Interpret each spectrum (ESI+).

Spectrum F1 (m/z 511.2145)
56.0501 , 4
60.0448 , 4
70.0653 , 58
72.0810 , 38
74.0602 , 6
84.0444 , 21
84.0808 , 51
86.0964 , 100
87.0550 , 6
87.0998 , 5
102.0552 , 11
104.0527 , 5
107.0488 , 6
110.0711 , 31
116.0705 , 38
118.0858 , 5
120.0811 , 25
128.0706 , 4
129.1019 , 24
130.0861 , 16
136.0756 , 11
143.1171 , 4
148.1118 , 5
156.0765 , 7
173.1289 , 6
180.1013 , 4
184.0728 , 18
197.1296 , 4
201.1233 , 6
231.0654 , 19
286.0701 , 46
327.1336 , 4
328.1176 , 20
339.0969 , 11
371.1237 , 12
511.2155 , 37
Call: By mass alone: 120.0811 C8H10N+, 116.0705 C5H10NO2+, 102.0552 C4H8NO2+, 87.0550 C3H7N2O+, 86.0964 C5H12N+, 84.0808 C5H10N+, 84.0444 C4H6NO+, 74.0602 C3H8NO+, 72.0810 C4H10N+, 70.0653 C4H8N+. Often a marker: 120.0811 (phenylalanine immonium), 84.0808 (lysine or pipecolate immonium), 84.0444 (glutamate or glutamine fragment); isomers are possible. No formula scored well. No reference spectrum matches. RT = 2.7 min

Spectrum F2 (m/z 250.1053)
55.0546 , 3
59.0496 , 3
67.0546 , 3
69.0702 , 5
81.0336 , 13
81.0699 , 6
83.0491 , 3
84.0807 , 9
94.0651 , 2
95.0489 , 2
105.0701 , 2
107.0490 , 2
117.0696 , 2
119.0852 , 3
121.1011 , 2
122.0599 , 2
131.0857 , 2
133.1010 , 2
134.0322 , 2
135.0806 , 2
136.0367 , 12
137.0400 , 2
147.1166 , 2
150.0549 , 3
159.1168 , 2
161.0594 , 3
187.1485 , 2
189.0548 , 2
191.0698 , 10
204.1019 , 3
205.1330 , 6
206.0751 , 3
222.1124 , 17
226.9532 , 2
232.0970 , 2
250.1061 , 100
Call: Ion C11H17NNaO4+, likely [M+Na]+ of C11H17NO4; structure open. Likely class: Carboxylic acids and derivatives. Another ion of the same compound would help confirm this. RT = 2.8 min.
Assigned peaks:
55.0546: C4H7+
59.0496: C3H7O+
67.0546: C5H7+
69.0702: C5H9+
81.0336: C5H5O+
81.0699: C6H9+
83.0491: C5H7O+
84.0807: C5H10N+
94.0651: C6H8N+
95.0489: C6H7O+
105.0701: C8H9+
107.0490: C7H7O+
117.0696: C9H9+
119.0852: C9H11+
121.1011: C9H13+
122.0599: C7H8NO+
131.0857: C10H11+
133.1010: C10H13+
135.0806: C9H11O+
136.0367: C5H7NNaO2+
150.0549: C8H8NO2+
161.0594: C10H9O2+ (CH8NNaO2 lost)
191.0698: C11H11O3+ (H6NNaO lost)
250.1061: C11H17NNaO4+ precursor

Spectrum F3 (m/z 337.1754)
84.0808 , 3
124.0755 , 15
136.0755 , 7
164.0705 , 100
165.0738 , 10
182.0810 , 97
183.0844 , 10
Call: Tentative composition C17H25N2O5+. Another ion of the same compound would help confirm this. RT = 2.8 min.
Assigned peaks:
124.0755: C7H10NO+
136.0755: C8H10NO+
164.0705: C9H10NO2+
182.0810: C9H12NO3+

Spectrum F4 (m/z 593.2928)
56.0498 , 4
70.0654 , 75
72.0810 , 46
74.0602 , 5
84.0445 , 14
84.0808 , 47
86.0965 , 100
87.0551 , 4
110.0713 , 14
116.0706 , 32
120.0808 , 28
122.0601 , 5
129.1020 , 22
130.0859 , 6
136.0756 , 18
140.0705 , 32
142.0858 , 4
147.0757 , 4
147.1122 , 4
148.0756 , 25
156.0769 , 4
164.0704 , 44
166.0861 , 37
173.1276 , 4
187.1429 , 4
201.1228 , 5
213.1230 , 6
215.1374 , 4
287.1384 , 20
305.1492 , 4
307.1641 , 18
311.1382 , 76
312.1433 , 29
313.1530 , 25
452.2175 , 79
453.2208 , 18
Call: Ion C32H41N4O7+, likely [M+H]+ of C32H40N4O7; structure open. A better scan would help confirm this. RT = 2.7 min.
Assigned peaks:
56.0498: C3H6N+
70.0654: C4H8N+
72.0810: C4H10N+
74.0602: C3H8NO+
84.0445: C4H6NO+
84.0808: C5H10N+
86.0965: C5H12N+
110.0713: C5H8N3+
116.0706: C5H10NO2+
120.0808: C8H10N+
122.0601: C7H8NO+
129.1020: C6H13N2O+
136.0756: C8H10NO+
140.0705: C7H10NO2+
147.0757: C5H11N2O3+
148.0756: C9H10NO+
156.0769: C6H10N3O2+
164.0704: C9H10NO2+
166.0861: C9H12NO2+
173.1276: C8H17N2O2+
201.1228: C9H17N2O3+
213.1230: C10H17N2O3+
215.1374: C10H19N2O3+
287.1384: C16H19N2O3+
307.1641: C16H23N2O4+
311.1382: C18H19N2O3+
313.1530: C18H21N2O3+
452.2175: C25H30N3O5+

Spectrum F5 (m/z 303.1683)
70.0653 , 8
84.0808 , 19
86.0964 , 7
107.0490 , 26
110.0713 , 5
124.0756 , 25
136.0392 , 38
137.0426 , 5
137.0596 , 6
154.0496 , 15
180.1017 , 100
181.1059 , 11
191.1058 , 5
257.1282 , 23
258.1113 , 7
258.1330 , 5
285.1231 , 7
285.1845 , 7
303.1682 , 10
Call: Tentative composition C17H23N2O3+. A better scan would help confirm this. RT = 2.8 min.
Assigned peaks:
70.0653: C4H8N+
84.0808: C5H10N+
86.0964: C5H12N+
107.0490: C7H7O+
124.0756: C7H10NO+
136.0392: C7H6NO2+
137.0596: C8H9O2+
154.0496: C7H8NO3+
180.1017: C10H14NO2+
191.1058: C12H15O2+
257.1282: C15H17N2O2+ (C2H6O lost)
258.1113: C15H16NO3+ (C2H7N lost)
303.1682: C17H23N2O3+ precursor

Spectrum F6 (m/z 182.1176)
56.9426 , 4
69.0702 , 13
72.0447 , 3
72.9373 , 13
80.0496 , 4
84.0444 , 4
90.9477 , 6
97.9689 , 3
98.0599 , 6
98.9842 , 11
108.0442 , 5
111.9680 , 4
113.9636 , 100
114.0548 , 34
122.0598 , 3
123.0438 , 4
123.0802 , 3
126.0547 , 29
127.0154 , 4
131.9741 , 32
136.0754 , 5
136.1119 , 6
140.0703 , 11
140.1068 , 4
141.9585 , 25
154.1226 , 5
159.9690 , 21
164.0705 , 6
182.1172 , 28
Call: Tentative composition C10H16NO2+. A better scan would help confirm this. Some main peaks are unassigned, so the spectrum may be mixed. RT = 2.8 min

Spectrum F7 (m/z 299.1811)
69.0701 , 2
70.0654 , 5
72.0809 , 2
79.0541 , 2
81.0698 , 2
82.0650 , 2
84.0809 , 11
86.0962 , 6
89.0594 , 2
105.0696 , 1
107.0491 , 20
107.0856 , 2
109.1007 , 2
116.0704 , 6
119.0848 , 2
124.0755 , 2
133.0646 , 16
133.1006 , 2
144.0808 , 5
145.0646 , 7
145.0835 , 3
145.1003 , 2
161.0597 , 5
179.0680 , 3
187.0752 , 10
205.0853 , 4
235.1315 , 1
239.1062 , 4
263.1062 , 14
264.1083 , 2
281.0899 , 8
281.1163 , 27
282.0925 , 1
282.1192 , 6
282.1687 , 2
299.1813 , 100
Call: By mass alone: 145.1003 C11H13+, 133.1006 C10H13+, 119.0848 C9H11+, 109.1007 C8H13+, 107.0856 C8H11+, 105.0696 C8H9+, 89.0594 C4H9O2+, 86.0962 C5H12N+, 84.0809 C5H10N+, 82.0650 C5H8N+, 81.0698 C6H9+, 79.0541 C6H7+, 72.0809 C4H10N+, 70.0654 C4H8N+, 69.0701 C5H9+. Often a marker: 86.0962 (leucine or isoleucine immonium), 84.0809 (lysine or pipecolate immonium), 70.0654 (proline immonium); isomers are possible. No formula scored well. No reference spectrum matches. RT = 2.8 min

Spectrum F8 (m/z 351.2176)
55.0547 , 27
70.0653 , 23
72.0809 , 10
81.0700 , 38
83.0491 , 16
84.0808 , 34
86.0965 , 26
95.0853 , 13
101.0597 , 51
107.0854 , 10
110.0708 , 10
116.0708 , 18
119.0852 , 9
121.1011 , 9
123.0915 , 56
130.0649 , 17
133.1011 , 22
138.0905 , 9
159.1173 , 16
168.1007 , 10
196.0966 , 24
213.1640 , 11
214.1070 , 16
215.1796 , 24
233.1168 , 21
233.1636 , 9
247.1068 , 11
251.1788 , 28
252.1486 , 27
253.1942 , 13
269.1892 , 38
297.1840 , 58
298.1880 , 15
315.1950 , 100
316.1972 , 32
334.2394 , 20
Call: By mass alone: 159.1173 C12H15+, 133.1011 C10H13+, 130.0649 C9H8N+, 123.0915 C7H11N2+, 121.1011 C9H13+, 119.0852 C9H11+, 116.0708 C5H10NO2+, 110.0708 C5H8N3+, 107.0854 C8H11+, 95.0853 C7H11+, 86.0965 C5H12N+, 84.0808 C5H10N+, 81.0700 C6H9+, 72.0809 C4H10N+, 70.0653 C4H8N+, 55.0547 C4H7+. Often a marker: 130.0649 (indole methylene), 86.0965 (leucine or isoleucine immonium), 84.0808 (lysine or pipecolate immonium); isomers are possible. No formula scored well. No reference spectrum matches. RT = 2.8 min

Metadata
Organism: Mus musculus
Mass spectrometer: Q Exactive
Sample: method: C18 UHPLC, Q Exactive, positive mode; strain: C57BL/6N; material: feces
Title: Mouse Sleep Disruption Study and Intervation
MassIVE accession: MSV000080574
